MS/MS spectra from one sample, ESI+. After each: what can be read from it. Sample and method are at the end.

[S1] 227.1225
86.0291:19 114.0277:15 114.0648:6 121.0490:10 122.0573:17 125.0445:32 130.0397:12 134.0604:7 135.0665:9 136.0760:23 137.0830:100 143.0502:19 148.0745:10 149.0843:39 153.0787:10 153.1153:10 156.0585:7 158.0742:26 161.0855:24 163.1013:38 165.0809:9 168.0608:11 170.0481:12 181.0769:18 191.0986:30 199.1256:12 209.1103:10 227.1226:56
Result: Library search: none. No confident formula. Fragments with one fitting formula: 136.0760 C8H10NO+. tR 2.0 min.

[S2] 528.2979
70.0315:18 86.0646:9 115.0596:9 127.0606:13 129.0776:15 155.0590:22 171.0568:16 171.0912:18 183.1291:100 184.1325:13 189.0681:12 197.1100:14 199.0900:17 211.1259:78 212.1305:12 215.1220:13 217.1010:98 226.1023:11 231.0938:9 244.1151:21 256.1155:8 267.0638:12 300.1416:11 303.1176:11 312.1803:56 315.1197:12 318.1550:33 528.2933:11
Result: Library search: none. No confident formula. Fragments with one fitting formula: 171.0912 C11H11N2+. tR 2.0 min.

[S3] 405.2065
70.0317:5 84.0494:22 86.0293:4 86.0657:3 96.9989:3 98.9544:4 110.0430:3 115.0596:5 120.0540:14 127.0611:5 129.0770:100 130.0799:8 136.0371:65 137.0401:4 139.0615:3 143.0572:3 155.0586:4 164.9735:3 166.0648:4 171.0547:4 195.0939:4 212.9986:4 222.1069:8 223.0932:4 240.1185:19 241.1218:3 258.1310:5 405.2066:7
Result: Reads as magnesium adduct ion (MgC14H34N2O8Na+). (p = 0.58). tR 2.4 min.

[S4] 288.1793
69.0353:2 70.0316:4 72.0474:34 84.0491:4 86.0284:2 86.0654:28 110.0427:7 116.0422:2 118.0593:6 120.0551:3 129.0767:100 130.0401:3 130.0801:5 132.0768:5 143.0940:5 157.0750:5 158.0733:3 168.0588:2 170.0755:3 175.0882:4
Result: Reads as magnesium adduct ion (MgC13H28O5+). (p = 0.64). tR 2.4 min.

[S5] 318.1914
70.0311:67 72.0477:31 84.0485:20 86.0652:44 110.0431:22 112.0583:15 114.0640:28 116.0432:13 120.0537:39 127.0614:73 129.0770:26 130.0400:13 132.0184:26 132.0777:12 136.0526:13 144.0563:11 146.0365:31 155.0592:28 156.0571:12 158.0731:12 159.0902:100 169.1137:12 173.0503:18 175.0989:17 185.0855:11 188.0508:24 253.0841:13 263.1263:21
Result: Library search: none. No confident formula. Fragments with one fitting formula: 130.0400 C7H4N3+. tR 2.5 min.

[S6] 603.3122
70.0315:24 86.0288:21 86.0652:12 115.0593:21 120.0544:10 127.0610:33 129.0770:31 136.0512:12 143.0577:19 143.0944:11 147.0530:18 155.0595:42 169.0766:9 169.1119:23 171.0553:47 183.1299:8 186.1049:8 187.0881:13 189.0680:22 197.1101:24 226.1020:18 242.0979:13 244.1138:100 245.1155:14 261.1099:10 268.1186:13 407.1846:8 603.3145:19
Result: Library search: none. No confident formula. Fragments with one fitting formula: 169.0766 C11H9N2+. tR 2.5 min.

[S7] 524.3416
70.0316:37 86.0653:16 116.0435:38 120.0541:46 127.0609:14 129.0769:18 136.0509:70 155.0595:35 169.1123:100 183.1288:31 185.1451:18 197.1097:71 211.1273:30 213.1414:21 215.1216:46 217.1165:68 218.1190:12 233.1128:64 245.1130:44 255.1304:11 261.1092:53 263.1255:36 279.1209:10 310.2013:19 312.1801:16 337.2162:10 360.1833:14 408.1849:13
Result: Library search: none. No confident formula. tR 3.0 min.

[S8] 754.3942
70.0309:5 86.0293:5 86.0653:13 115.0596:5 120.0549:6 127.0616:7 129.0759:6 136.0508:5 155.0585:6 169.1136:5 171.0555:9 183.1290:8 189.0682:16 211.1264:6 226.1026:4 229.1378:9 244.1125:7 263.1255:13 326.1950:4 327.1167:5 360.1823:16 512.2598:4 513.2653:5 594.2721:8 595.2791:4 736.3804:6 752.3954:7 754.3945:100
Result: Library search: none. No confident formula. Mass differences fit H2O to 736.3804. tR 3.9 min.

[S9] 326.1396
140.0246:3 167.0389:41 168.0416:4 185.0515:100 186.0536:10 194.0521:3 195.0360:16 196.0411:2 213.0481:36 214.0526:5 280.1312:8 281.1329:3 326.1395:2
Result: Tentative composition C19H20NO4+. Much of the strong signal is not assigned to this ion. tR 4.0 min.

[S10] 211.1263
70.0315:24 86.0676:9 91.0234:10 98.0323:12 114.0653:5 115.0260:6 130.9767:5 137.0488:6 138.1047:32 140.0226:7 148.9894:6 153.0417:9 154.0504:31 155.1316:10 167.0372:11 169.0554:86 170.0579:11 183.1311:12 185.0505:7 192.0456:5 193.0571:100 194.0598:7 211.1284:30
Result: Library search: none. No confident formula. Mass differences fit CO to 183.1311. tR 4.0 min.

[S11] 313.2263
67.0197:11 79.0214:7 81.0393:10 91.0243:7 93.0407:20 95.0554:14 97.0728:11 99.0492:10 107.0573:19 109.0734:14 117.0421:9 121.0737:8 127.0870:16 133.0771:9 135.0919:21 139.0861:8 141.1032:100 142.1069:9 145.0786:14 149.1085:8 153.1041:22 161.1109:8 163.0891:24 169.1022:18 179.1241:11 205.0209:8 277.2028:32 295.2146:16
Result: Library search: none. No confident formula. Mass differences fit H2O to 295.2146. Fragments with one fitting formula: 135.0919 C8H11N2+, 127.0870 C6H11N2O+. tR 4.1 min.

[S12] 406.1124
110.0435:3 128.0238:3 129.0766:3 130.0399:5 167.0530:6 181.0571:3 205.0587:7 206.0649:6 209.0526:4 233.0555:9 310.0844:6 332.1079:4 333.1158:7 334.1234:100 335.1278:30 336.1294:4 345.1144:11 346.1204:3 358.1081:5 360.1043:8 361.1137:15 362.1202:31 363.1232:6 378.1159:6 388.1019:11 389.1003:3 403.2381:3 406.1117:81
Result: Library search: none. No confident formula. Mass differences fit H2O to 388.1019. Fragments with one fitting formula: 130.0399 C7H4N3+. tR 4.2 min.

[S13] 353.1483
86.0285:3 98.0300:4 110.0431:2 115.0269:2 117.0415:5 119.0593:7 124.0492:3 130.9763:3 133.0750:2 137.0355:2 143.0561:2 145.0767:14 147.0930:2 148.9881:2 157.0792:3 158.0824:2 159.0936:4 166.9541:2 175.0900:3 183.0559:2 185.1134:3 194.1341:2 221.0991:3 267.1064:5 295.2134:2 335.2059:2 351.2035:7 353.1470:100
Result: Tentative composition C18H22N2NaO4+. This scan alone may not settle the call. tR 4.2 min.

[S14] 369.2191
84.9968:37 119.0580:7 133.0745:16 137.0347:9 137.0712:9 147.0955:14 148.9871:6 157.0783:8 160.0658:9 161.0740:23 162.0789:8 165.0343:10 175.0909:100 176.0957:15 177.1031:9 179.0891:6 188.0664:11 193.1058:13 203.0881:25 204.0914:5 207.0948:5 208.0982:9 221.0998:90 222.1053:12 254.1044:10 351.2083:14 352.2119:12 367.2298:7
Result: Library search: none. No confident formula. Mass differences fit H2O to 351.2083. Fragments with one fitting formula: 137.0712 C7H9N2O+. tR 4.3 min.

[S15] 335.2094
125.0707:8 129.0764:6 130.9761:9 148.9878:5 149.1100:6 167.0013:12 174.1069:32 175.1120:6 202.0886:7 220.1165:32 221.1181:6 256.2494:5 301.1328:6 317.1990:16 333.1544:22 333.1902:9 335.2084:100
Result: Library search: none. No confident formula. Mass differences fit H2O to 317.1990. Fragments with one fitting formula: 125.0707 C6H9N2O+. tR 4.4 min.

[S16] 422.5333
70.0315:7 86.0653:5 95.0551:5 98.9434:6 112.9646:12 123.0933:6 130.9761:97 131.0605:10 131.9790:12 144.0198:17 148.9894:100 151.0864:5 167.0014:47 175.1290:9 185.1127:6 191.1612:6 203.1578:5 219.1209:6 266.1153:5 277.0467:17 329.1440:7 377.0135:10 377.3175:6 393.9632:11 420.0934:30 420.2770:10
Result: Likely inorganic or metal-containing ion. This scan alone may not settle the call. (p = 0.78). tR 4.4 min.

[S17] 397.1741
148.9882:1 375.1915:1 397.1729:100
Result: Tentative composition C20H26N2NaO5+. This scan alone may not settle the call. tR 4.6 min.

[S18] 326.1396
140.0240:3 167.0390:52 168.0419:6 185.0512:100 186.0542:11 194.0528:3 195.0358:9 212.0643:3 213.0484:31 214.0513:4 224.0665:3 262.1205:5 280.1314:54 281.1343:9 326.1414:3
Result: Tentative composition C19H20NO4+. Much of the strong signal is not assigned to this ion. tR 4.7 min.

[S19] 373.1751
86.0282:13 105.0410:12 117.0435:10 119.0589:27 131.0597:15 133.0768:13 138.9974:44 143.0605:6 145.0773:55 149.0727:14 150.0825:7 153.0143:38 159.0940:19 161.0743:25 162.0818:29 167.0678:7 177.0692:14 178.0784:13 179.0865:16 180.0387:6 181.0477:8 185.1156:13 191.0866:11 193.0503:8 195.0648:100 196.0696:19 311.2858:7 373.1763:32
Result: Tentative composition C20H25N2O5+. This ion alone may not settle the call. tR 5.7 min.

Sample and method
Sample origin: Micrococcus sp.
Mass spectrometer: impact HD
This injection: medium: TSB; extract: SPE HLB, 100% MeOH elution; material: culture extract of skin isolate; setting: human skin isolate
Title: Human Skin Microbiome Isolates
Keywords: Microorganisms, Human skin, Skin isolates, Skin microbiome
